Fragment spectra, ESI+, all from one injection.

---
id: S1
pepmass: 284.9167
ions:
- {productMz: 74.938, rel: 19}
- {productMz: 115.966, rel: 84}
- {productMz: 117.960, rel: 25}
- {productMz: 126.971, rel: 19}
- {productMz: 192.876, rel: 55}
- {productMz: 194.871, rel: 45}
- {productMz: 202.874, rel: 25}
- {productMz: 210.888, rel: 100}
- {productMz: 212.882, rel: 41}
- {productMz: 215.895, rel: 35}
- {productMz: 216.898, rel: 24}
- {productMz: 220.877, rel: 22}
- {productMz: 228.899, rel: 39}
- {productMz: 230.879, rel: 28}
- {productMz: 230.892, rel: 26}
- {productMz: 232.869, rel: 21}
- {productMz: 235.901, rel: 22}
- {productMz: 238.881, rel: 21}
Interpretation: Reads as inorganic or metal-containing ion. Confidence 0.65. Retention time: 13.8 min.

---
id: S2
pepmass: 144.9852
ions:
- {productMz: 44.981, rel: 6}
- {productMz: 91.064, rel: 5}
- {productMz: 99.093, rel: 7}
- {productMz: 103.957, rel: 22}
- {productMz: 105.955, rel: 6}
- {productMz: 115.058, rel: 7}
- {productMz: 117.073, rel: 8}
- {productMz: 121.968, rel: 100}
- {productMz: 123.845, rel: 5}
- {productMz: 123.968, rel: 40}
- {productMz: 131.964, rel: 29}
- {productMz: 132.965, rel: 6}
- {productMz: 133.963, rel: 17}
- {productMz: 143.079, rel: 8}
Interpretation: Reads as inorganic or metal-containing ion. Confidence 0.80. Retention time: 14.0 min.

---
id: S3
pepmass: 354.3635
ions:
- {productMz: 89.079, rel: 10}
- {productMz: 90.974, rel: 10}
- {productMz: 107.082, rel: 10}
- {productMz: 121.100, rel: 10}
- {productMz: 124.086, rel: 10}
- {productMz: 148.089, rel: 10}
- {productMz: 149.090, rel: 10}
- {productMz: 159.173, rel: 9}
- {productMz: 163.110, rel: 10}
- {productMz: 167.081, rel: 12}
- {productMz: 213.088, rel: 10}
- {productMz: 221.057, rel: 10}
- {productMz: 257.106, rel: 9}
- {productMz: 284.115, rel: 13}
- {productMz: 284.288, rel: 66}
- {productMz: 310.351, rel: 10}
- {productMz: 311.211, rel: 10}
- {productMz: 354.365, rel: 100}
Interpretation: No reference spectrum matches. No confident formula. Small ions: 124.086 C6H10N3+, 121.100 C9H13+. Retention time: 9.5 min.

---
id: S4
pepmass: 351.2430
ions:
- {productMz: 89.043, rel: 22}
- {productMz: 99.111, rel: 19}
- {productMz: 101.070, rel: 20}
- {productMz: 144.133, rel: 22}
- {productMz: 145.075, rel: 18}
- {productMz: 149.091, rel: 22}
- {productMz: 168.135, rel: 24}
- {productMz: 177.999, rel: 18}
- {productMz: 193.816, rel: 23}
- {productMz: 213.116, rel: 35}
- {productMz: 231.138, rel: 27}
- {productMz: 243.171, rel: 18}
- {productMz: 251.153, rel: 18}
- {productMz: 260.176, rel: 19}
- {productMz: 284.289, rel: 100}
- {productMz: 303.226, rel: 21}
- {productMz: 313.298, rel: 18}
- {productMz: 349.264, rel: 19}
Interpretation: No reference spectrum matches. No confident formula. Small ions: 149.091 C5H13N2O3+, 101.070 C4H9N2O+. Retention time: 9.5 min.

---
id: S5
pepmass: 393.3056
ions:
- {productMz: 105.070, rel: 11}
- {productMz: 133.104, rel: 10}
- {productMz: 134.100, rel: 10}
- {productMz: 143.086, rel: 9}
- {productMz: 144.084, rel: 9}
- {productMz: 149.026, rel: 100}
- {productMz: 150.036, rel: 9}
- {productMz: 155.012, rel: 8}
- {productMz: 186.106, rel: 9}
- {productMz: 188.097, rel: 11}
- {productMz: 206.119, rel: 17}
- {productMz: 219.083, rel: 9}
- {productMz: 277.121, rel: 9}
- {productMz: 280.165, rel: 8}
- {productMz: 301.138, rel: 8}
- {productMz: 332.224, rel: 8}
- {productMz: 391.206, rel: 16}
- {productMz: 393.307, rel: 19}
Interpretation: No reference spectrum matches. No confident formula. Small ions: 143.086 C11H11+, 105.070 C8H9+. Retention time: 9.3 min.

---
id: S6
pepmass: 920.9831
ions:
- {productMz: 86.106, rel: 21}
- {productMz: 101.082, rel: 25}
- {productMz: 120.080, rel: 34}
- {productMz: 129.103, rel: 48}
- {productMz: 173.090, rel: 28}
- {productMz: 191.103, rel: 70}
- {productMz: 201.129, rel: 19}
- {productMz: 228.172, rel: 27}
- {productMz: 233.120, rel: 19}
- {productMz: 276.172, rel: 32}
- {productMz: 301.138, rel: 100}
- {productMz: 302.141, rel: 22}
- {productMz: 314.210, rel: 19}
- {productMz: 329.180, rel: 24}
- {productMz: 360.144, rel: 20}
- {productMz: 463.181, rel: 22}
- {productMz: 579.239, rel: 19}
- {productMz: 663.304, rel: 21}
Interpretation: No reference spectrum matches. No confident formula. Small ions: 120.080 C8H10N+. Possible markers: 120.080 (phenylalanine immonium). Retention time: 7.7 min.

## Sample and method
Acquired on: maXis
Run type: blank
Method: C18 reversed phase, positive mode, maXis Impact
Dataset: Metabolome vs Metagenome Project
MassIVE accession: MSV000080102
